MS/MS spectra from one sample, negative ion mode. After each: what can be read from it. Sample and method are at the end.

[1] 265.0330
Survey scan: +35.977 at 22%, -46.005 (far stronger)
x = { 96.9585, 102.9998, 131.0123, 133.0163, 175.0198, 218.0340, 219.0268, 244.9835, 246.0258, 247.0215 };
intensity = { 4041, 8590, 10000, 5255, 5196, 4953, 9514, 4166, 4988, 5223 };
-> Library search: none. No formula scored well. Neutral losses: H2O to 247.0215, CH2O2 to 219.0268. Observed at 17.2 min. CE 30.

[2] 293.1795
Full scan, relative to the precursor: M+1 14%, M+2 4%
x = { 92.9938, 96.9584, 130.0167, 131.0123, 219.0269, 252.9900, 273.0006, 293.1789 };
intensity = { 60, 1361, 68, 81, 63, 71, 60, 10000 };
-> [M-H]- of C14H30O4S; a weak lead is Myristyl sulfate, CCCCCCCCCCCCCCOS(=O)(=O)O or something close to it. Observed at 17.8 min. CE 30.

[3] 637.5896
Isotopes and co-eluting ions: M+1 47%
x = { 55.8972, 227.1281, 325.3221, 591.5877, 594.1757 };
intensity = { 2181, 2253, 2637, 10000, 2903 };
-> Tentative composition C39H77N2O4-. Observed at 18.1 min. CE 30.

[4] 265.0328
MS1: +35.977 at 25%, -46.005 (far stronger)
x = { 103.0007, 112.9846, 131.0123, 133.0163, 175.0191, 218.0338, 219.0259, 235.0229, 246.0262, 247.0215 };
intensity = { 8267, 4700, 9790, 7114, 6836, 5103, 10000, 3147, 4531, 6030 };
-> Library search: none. No formula scored well. Neutral losses: H2O to 247.0215, CH2O2 to 219.0259. Observed at 18.4 min. CE 30.

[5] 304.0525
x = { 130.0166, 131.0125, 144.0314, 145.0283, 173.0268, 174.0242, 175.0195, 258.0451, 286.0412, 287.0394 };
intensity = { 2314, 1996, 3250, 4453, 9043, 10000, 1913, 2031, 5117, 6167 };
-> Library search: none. No formula scored well. Neutral losses: CH2O2 to 258.0451. Observed at 18.6 min. CE 30.

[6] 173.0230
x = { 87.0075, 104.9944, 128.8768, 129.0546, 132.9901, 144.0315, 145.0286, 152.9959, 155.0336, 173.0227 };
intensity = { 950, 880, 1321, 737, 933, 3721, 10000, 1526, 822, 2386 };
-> C10H5O3-; most likely C10H6O3 as [M-H]-. No structure assigned. (p = 0.90). Observed at 18.7 min. CE 30.
Structure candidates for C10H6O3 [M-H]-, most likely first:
  Lawsone, O=C1C=C(O)c2ccccc2C1=O (0.32)
  5-Hydroxy-1,4-naphthoquinone, O=C1C=CC(=O)c2c(O)cccc21 (0.08)
  1-hydroxy-3-oxoindene-2-carbaldehyde, O=CC1=C(O)c2ccccc2C1=O (0.04)
  7-hydroxynaphthalene-1,2-dione, O=C1C=Cc2ccc(O)cc2C1=O (0.03)
  something else (0.53)
Assigned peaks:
  145.0286 C9H5O2- (loss of CO)
  173.0227 C10H5O3- precursor

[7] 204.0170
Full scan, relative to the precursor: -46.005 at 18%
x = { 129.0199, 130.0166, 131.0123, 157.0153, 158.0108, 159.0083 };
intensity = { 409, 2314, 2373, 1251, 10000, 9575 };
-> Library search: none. No formula scored well. Neutral losses: CH2O2 to 158.0108, C2H2O3 to 130.0166. Observed at 18.7 min. CE 30.

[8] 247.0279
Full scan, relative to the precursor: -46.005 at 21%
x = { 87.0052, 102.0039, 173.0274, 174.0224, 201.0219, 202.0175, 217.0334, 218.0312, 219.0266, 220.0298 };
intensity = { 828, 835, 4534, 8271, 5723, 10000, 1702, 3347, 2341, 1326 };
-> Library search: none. No formula scored well. Neutral losses: CH2O2 to 201.0219, C2H2O3 to 173.0274. Observed at 18.8 min. CE 30.

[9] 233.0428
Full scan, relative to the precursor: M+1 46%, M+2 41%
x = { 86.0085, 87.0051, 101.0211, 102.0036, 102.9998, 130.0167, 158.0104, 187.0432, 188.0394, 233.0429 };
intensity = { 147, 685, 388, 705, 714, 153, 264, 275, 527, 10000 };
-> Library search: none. No formula scored well. Neutral losses: C2H5NO2 to 158.0104. Observed at 18.9 min. CE 30.

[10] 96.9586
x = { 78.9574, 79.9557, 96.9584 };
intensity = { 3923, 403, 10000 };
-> Reads as inorganic or metal-containing ion. (p = 0.65). Observed at 25.5 min. CE 30.

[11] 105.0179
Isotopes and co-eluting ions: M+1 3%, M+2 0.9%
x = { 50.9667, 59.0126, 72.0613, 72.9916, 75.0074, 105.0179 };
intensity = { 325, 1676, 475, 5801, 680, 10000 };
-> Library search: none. No formula scored well. Neutral losses: CH2O to 75.0074, CH4O to 72.9916, CH2O2 to 59.0126. Observed at 25.6 min. CE 30.

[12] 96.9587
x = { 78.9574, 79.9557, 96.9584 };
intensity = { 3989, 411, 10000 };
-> Reads as inorganic or metal-containing ion. (p = 0.65). Observed at 26.4 min. CE 30.

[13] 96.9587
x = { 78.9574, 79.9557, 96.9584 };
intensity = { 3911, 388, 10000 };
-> Reads as inorganic or metal-containing ion. (p = 0.65). Observed at 29.0 min. CE 30.

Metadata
Sample origin: Homo sapiens
Instrument: Agilent 6545 QTOF
Genotype: KDM2B knockdown (shKDM2B)
Material: breast cancer cells
Strain: MDA-MB-231
Extract: 80% methanol
Run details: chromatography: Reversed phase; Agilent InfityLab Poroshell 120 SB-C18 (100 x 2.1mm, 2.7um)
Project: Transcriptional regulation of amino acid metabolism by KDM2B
